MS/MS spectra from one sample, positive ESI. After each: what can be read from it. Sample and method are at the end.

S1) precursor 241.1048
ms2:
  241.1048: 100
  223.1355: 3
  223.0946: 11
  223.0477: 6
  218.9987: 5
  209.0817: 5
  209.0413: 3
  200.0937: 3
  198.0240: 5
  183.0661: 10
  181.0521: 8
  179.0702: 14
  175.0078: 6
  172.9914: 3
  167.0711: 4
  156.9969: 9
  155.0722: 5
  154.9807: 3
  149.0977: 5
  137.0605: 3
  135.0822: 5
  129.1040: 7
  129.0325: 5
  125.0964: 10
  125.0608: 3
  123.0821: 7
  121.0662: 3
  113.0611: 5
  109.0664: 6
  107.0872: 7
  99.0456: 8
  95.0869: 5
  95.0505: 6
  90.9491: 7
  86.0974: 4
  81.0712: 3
Mass differences fit H2O to 223.0946. Fragments with one fitting formula: 167.0711 C9H11O3+, 125.0964 C8H13O+. No formula scored well. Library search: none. RT 0.9 min.

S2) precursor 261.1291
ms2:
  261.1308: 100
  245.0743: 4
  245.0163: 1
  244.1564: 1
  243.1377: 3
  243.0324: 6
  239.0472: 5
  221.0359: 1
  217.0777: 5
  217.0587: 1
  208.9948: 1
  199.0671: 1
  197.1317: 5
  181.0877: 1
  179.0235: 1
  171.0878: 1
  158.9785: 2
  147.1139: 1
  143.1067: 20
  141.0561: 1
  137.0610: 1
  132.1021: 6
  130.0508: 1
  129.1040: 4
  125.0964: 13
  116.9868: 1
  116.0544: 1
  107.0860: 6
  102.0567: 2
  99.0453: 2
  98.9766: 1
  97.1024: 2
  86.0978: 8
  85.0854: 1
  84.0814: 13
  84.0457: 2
Fragments with one fitting formula: 171.0878 C6H11N4O2+, 125.0964 C8H13O+, 107.0860 C8H11+, 84.0814 C5H10N+. Commonly read as 84.0814 (lysine or pipecolate immonium), though other structures fit. No formula scored well. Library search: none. RT 0.9 min.

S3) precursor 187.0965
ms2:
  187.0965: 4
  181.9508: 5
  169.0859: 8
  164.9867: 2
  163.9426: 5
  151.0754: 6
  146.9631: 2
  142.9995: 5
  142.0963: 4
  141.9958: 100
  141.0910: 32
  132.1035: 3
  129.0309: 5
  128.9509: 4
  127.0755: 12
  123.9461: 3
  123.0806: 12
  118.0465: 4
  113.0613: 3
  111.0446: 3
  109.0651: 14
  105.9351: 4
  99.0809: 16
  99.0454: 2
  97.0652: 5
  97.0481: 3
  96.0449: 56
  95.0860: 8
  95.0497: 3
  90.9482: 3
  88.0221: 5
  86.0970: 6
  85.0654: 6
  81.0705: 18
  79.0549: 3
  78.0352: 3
Likely formula C9H14O4 ([M+H]+, ion C9H15O4+). Much of the strong signal is not assigned to this ion. RT 0.9 min.

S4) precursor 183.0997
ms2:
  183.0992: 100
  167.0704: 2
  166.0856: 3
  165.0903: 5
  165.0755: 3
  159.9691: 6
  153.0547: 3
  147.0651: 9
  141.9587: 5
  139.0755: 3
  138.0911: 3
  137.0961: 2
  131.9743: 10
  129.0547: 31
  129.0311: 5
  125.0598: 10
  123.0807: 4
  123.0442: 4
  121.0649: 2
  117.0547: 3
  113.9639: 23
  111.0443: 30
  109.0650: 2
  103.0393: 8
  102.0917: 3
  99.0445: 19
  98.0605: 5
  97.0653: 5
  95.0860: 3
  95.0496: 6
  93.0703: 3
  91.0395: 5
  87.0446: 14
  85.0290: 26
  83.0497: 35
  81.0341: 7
Tentative composition C6H11N6O+. Much of the strong signal is not assigned to this ion. RT 0.9 min.

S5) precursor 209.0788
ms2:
  209.0786: 58  # C9H14NaO4+ (precursor)
  205.0409: 6
  199.0672: 5
  193.0876: 4
  188.9866: 4
  187.0277: 10
  181.0883: 11
  181.0525: 7
  177.0575: 6
  174.9711: 5
  167.0702: 100  # C9H11O3+ loss of H3NaO
  151.1139: 5
  151.0772: 7
  151.0409: 5
  149.0979: 5
  149.0597: 45  # C9H9O2+ loss of H5NaO2
  137.0613: 5
  135.0819: 5
  132.9599: 7
  129.0322: 5
  123.0805: 9  # C8H11O+ loss of CH3NaO3
  122.0981: 6
  121.0648: 9  # C8H9O+ loss of CH5NaO3
  118.0468: 9
  111.0455: 7
  109.0663: 7
  107.0861: 8  # C8H11+
  105.0341: 15  # C7H5O+
  99.0444: 11  # C5H7O2+
  97.0299: 6
  95.0870: 7
  95.0496: 8  # C6H7O+
  93.0704: 9  # C7H9+
  87.0447: 8  # C4H7O2+
  85.0297: 6
  83.0497: 9  # C5H7O+
Tentative composition C9H14NaO4+. This ion alone may not settle the call. RT 0.9 min.

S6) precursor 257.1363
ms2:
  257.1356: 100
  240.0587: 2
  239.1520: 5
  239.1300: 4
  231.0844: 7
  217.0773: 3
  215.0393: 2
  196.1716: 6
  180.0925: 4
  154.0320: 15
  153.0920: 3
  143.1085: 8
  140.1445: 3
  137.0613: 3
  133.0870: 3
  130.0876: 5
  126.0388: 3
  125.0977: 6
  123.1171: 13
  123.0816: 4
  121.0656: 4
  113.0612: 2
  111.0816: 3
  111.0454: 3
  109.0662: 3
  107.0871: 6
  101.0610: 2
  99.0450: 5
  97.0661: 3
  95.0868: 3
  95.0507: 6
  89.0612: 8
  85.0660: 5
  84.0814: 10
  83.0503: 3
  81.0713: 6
Fragments with one fitting formula: 84.0814 C5H10N+. Commonly read as 84.0814 (lysine or pipecolate immonium), though other structures fit. No formula scored well. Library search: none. RT 0.9 min.

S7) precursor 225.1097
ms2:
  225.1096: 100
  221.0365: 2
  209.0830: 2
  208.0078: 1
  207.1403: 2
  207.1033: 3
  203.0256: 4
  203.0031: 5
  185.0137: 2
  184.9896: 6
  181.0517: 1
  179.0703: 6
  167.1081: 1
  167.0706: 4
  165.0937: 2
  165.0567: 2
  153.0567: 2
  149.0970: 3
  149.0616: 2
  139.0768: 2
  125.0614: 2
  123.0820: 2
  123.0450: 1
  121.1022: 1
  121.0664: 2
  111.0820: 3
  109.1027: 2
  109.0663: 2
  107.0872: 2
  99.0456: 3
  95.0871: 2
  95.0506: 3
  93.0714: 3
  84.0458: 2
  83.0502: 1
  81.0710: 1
Tentative composition C10H18NaO4+. This scan alone may not settle the call. RT 0.9 min.

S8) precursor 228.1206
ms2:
  228.1205: 87  # C9H19NNaO4+ (precursor)
  211.1073: 2
  184.1165: 5
  183.1129: 100
  169.0856: 2
  167.0702: 39
  155.1178: 9
  138.0913: 9  # C8H12NO+ loss of CH7NaO3
  118.0865: 60  # C5H12NO2+
  116.0709: 67  # C5H10NO2+
  86.0970: 41  # C5H12N+
  84.0450: 65  # C4H6NO+
Composition C9H19NNaO4+; not identified further. This ion alone may not settle the call. RT 0.9 min.

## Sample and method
Species: Homo sapiens
MS platform: Q Exactive
Preparation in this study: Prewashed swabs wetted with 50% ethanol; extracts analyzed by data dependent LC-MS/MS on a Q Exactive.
Extract: 50% ethanol swab
Material: skin and surface swab
Data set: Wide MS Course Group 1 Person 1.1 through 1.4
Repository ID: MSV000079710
